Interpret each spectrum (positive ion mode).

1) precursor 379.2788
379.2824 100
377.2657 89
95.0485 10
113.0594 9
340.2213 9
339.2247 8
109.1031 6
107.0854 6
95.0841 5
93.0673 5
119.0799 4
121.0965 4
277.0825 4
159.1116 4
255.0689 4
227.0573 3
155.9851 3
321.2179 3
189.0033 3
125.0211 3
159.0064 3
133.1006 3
Composition C21H40NaO4+; not identified further. Another ion of the same compound would help confirm this. It comes off at 10.9 min.

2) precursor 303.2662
131.0842 100
105.0692 79 C8H9+
95.0854 74 C7H11+
91.0541 72 C7H7+
119.0851 67 C9H11+
145.1013 66 C11H13+
117.0695 62 C9H9+
107.0835 52
95.0498 48 C6H7O+
121.1010 47 C9H13+
133.1017 47 C10H13+
93.0689 39 C7H9+
159.1152 36
137.0963 34 C9H13O+
173.1301 33
81.0341 30 C5H5O+
303.2690 30 C21H35O+ (precursor)
81.0702 29 C6H9+
161.1311 23 C12H17+
121.0618 22
129.0691 21 C10H9+
109.1015 21 C8H13+
Composition C21H35O+; not identified further. (p = 0.99). It comes off at 11.0 min.

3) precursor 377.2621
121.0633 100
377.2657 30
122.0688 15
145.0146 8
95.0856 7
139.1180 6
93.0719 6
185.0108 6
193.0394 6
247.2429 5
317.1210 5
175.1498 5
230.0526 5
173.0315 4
Best ion formula, uncertain: C21H38NaO4+. A better scan would help confirm this. It comes off at 11.1 min.

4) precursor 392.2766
136.0391 100 C7H6NO2+
392.2777 42 C23H38NO4+ (precursor)
374.2690 19 C23H36NO3+
108.0440 15 C6H6NO+
154.0483 13
110.0590 8 C6H8NO+
239.2369 7 C16H31O+
137.0404 7
138.0524 5
109.1009 5 C8H13+
375.2693 5
164.0328 4 C8H6NO3+
220.0958 3
304.1868 3
137.1326 3
248.1330 3
206.0801 2
348.2905 2
95.0812 2
262.1438 2
234.1136 2
201.1595 2
Likely 5-(hexadecanoylamino)-2-hydroxybenzoic acid, CCCCCCCCCCCCCCCC(=O)Nc1ccc(O)c(C(=O)O)c1 or a close isomer (C23H37NO4, [M+H]+). (p = 0.74). It comes off at 11.3 min.
Candidates for C23H37NO4 [M+H]+, with the chance of each: 5-(hexadecanoylamino)-2-hydroxybenzoic acid, CCCCCCCCCCCCCCCC(=O)Nc1ccc(O)c(C(=O)O)c1, p=0.74 | not listed, p=0.26

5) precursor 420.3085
136.0392 100 C7H6NO2+
420.3110 62 C25H42NO4+ (precursor)
402.3016 22
108.0436 14 C6H6NO+
154.0514 13
161.1312 10 C12H17+
403.3061 10
255.2071 6
273.2169 6
95.0866 5
138.0549 5 C7H8NO2+
267.2664 5
110.0583 5
137.0396 5
376.3216 5
135.0318 5
276.1615 3
274.2303 3
377.3215 3
105.0708 3
234.1081 3
151.1483 3
Ion C25H42NO4+, likely [M+H]+ of C25H41NO4; structure open. A better scan would help confirm this. (p = 0.77). It comes off at 12.6 min.

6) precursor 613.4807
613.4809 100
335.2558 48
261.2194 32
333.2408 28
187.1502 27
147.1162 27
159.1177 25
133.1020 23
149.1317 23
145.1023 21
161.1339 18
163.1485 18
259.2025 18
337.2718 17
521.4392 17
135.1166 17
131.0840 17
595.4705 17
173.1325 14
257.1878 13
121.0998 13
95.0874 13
Composition C39H65O5+; not identified further. A better scan would help confirm this. It comes off at 12.8 min.

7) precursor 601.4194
221.1529 100 C14H21O2+
165.0909 61 C10H13O2+
203.1429 30 C14H19O+
222.1559 17
340.2395 13 C23H32O2+•
147.0791 13 C10H11O+
181.1217 12 C11H17O2+
145.1018 11
119.0843 10 C9H11+
325.2144 10 C22H29O2+
185.1319 10 C14H17+
352.2415 10
157.0996 9
183.1164 9 C14H15+
163.1121 9 C11H15O+
159.1175 9
247.1702 8
287.1971 8
299.1988 8 C20H27O2+
207.1369 8 C13H19O2+
135.0813 8
166.0937 7
Best ion formula, uncertain: C40H57O4+. (p = 0.79). It comes off at 12.9 min.

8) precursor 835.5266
575.5012 100 C37H67O4+
313.2716 45
576.5034 43
239.2373 13
280.2607 12
184.0724 10
314.2782 9
263.2373 8
423.3204 8
573.4800 8
262.2524 7
672.4896 7
655.4764 6 C37H67O9+
577.5114 6
137.1316 5 C10H17+
109.1011 5 C8H13+
422.3299 5
574.4901 4
317.2546 4
404.3152 4
360.2243 4
123.1146 4
A weak lead: PI 34:2, C43H79O13P, [M+H]+. (p = 0.65). It comes off at 13.0 min.

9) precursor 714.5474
262.2521 100 C18H32N+
263.2549 19
516.4760 13 C34H62NO2+
250.2519 12 C17H32N+
280.2631 11 C18H34NO+
534.4868 8 C34H64NO3+
272.2579 6 C16H34NO2+
517.4799 5
233.2260 4 C17H29+
518.4895 4
535.4885 4
504.4759 4
245.2253 3
696.5348 3
281.2658 2
264.2613 2
Ion C40H76NO9+, likely [M+H]+ of C40H75NO9; structure open. Class: Sphingolipids. (p = 0.99). It comes off at 13.4 min.

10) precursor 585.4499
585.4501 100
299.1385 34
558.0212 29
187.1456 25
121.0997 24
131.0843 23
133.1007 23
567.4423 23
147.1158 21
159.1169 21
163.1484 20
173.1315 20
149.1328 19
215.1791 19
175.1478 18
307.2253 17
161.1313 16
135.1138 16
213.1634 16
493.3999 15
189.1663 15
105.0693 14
Composition C37H61O5+; not identified further. It comes off at 13.4 min.

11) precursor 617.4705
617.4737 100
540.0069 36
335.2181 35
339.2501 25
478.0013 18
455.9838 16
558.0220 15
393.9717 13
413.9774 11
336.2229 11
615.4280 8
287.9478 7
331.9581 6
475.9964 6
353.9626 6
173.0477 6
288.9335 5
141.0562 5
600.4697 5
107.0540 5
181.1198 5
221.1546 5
Best ion formula, uncertain: C36H66NaO6+. A better scan would help confirm this. It comes off at 13.7 min.

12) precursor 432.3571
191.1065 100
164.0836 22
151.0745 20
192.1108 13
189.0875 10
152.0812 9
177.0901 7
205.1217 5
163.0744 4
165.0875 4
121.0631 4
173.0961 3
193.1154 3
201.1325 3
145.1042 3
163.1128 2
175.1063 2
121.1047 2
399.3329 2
Fragments with one fitting formula: 152.0812 C7H10N3O+. Candidate ion formulas, none certain: C24H51NO3P+ (52% of fragment height). It comes off at 13.7 min.

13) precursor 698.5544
262.2528 100 C18H32N+
263.2580 21
280.2613 16
518.4919 9 C34H64NO2+
250.2543 7
281.2666 3
245.2247 3
500.4786 3
256.2652 3
680.5502 3
264.2574 2
501.4775 2
502.4981 2
Best ion formula, uncertain: C40H76NO8+. A better scan would help confirm this. (p = 0.61). It comes off at 13.9 min.

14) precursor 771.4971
771.5038 100 C43H72NaO10+ (precursor)
493.2792 21 C27H41O8+
519.2952 15 C29H43O8+
357.2783 14 C24H37O2+
358.2833 12
494.2810 5
309.2362 4
184.0733 3 C9H12O4+•
769.5232 3
520.2885 3
261.2198 3 C18H29O+
313.2749 3
135.1152 2
521.2984 2
163.1478 2 C12H19+
359.2881 2
659.5018 2
91.0509 2
149.1343 2
660.4855 2
235.2091 2
147.1157 2 C11H15+
Best ion formula, uncertain: C43H72NaO10+. (p = 0.52). It comes off at 14.0 min.

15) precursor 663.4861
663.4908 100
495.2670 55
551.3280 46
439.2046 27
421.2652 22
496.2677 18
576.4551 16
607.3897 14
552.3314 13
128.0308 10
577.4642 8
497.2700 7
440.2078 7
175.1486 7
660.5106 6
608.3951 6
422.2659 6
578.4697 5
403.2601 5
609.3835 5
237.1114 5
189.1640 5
Best ion formula, uncertain: C36H68N2NaO7+. Some main peaks are unassigned, so the spectrum may be mixed. It comes off at 14.9 min.

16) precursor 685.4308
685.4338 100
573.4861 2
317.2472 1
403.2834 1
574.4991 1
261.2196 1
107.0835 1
Composition C42H63NaO4P+; not identified further. Another ion of the same compound would help confirm this. It comes off at 15.2 min.

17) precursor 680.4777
495.2643 100 C30H40O4P+
551.3293 85
607.3899 64 C38H56O4P+
496.2674 39
439.2039 35
552.3292 30
663.4539 25 C42H64O4P+
664.4484 22 C41H63NO4P+
608.3919 21
553.3369 9
497.2657 9
678.5242 7
383.1358 6
511.2406 5
201.1674 5
235.0940 4
609.3918 4
440.1910 4
377.2506 4
609.3240 4
145.1029 4
Best ion formula, uncertain: C42H67NO4P+. (p = 0.86). It comes off at 15.2 min.

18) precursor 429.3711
165.0907 100 C10H13O2+
177.0909 32 C11H13O2+
205.1231 28
163.1135 21
191.1044 21
149.0962 16 C10H13O+
166.0933 13
219.1387 13
429.3716 8 C29H49O2+ (precursor)
187.1112 8 C13H15O+
175.1104 8 C12H15O+
289.2152 8 C19H29O2+
135.0826 7
139.0732 7
201.1304 6
186.1062 6
427.2984 5
206.1254 5
162.0712 5
233.1494 5
192.1169 4
105.0674 4
Best ion formula, uncertain: C29H49O2+. A better scan would help confirm this. (p = 0.85). It comes off at 15.2 min.
Candidates for C29H48O2 [M+H]+, with the chance of each: C=C(C)CCCC(C)CCCC(C)CCCC1(C)CCc2c(C)c(O)c(C)c(C)c2O1, p=0.28 | not listed, p=0.72

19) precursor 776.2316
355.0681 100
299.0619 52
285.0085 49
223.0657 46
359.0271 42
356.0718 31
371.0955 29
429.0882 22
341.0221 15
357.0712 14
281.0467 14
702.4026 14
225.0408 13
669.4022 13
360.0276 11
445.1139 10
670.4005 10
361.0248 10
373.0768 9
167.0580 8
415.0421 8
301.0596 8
Likely siloxane background ion. (p = 0.95). It comes off at 15.7 min.

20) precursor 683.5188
401.2659 100 C23H38NaO4+
683.5217 79 C41H72NaO6+ (precursor)
402.2723 19
403.2752 10
404.2789 4
125.0193 2
Ion C41H72NaO6+, likely [M+Na]+ of C41H72O6; structure open. A better scan would help confirm this. (p = 0.72). It comes off at 16.9 min.

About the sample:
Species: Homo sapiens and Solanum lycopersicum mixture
Mass spectrometer: maXis
Study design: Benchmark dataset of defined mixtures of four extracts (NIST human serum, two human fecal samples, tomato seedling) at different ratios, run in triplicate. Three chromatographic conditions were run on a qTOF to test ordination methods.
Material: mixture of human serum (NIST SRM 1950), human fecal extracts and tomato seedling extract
Serum percent: 0
Extract: 70/30 methanol/water, SPE Oasis HLB
Title: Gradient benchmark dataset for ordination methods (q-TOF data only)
